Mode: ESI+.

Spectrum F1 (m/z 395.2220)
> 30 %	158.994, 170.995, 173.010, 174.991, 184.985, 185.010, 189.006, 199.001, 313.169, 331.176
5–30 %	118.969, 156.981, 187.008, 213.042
Reads as metal adduct ion. A better scan would help confirm this. RT = 3.1 min

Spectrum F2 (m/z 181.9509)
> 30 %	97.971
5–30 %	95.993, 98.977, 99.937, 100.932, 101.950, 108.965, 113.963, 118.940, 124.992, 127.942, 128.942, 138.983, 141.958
Reads as inorganic or metal-containing ion. RT = 8.3 min

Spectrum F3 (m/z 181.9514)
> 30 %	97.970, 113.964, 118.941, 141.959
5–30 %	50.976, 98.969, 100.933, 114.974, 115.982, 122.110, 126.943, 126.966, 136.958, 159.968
Reads as inorganic or metal-containing ion. RT = 8.1 min

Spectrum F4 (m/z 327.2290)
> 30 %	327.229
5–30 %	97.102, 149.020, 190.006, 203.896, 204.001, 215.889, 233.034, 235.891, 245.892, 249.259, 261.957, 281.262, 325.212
Ion formula probably C20H32NaO2+. This ion alone may not settle the call. Some main peaks are unassigned, so the spectrum may be mixed. RT = 14.6 min

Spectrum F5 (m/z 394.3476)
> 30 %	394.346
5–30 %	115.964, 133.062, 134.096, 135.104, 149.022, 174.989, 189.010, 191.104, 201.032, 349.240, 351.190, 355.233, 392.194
Ion formula probably C28H44N+. A better scan would help confirm this. RT = 6.9 min

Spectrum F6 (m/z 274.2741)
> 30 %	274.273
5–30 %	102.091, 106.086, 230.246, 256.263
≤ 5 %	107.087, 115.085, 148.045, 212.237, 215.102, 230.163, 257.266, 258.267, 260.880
Mass differences fit H2O to 256.263. Tentatively Lauryldiethanolamine, CCCCCCCCCCCCN(CCO)CCO or a related isomer (C16H35NO2, [M+H]+). RT = 2.0 min.
Chance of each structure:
65% Lauryldiethanolamine, CCCCCCCCCCCCN(CCO)CCO as [M+H]+
3% Palmitic acid, CCCCCCCCCCCCCCCC(=O)O as [M+NH4]+
32% not listed

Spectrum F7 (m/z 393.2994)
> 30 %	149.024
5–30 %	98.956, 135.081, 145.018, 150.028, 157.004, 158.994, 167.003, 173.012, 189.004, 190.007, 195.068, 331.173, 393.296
Ion formula probably C22H42NaO4+. A better scan would help confirm this. Some main peaks are unassigned, so the spectrum may be mixed. RT = 7.1 min

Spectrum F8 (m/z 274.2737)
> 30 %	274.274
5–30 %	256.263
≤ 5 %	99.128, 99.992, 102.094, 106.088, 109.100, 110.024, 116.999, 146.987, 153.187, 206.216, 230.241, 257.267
Mass differences fit H2O to 256.263. Fragments: 256.263 C16H34NO+, 109.100 C8H13+. Ion formula probably C16H36NO2+. RT = 5.9 min

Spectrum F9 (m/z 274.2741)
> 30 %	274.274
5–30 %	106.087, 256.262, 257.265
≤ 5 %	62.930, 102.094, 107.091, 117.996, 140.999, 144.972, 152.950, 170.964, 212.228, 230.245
Mass differences fit H2O to 256.262. Assigned ions: 256.262 C16H34NO+, 106.087 C4H12NO2+. Ion formula probably C16H36NO2+. RT = 10.0 min.
Chance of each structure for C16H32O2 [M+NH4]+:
24% Palmitic acid, CCCCCCCCCCCCCCCC(=O)O
76% not listed

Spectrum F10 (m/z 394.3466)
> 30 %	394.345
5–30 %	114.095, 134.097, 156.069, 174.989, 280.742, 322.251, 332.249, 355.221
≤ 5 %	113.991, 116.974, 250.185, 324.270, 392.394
Ion formula probably C28H44N+. A better scan would help confirm this. RT = 18.8 min

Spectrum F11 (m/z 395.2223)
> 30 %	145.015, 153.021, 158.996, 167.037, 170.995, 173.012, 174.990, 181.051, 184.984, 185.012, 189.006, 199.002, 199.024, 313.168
Reads as metal adduct ion. A better scan would help confirm this. RT = 15.2 min

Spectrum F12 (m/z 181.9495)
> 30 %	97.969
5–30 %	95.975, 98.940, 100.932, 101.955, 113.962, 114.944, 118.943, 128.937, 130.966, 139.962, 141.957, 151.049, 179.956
Reads as inorganic or metal-containing ion. A better scan would help confirm this. RT = 8.4 min

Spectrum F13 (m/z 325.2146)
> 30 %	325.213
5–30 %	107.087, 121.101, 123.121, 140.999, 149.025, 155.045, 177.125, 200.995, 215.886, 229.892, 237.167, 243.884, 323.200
The ion is C20H30NaO2+. This ion alone may not settle the call. RT = 2.6 min

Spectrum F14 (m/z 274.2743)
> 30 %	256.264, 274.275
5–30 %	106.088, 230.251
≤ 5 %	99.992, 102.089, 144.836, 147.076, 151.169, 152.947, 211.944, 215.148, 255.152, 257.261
Mass differences fit H2O to 256.264. Ion formula probably C16H36NO2+. RT = 14.0 min

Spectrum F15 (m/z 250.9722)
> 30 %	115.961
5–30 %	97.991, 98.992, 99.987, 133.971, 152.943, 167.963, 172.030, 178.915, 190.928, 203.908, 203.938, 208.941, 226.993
Tentative formulas, best first: C7H8ClN2O2S2+ 0.11. RT = 12.4 min

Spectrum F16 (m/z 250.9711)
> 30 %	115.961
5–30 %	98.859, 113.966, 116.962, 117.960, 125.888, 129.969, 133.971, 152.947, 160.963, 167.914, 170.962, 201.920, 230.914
Tentative formulas, best first: C7H8ClN2O2S2+ 0.22. RT = 4.0 min

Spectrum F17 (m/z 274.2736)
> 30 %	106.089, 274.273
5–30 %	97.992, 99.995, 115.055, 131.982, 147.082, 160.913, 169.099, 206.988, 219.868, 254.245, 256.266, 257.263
Ion formula probably C16H36NO2+. Some main peaks are unassigned, so the spectrum may be mixed. RT = 14.0 min

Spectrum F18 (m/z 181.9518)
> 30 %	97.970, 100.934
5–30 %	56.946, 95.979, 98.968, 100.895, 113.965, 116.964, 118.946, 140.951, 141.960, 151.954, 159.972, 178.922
Reads as inorganic or metal-containing ion. A better scan would help confirm this. RT = 12.3 min

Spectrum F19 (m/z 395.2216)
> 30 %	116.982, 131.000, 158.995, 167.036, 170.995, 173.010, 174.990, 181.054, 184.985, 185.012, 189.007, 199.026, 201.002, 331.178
Reads as metal adduct ion. A better scan would help confirm this. RT = 7.2 min

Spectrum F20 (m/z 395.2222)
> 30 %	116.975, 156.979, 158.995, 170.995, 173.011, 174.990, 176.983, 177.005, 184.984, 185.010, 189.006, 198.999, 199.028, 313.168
Reads as metal adduct ion. A better scan would help confirm this. RT = 11.1 min

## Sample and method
Sample origin: Homo sapiens
Instrument: maXis
Study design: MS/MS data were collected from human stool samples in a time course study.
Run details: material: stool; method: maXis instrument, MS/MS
Study: Human Stool Study from Human Stool
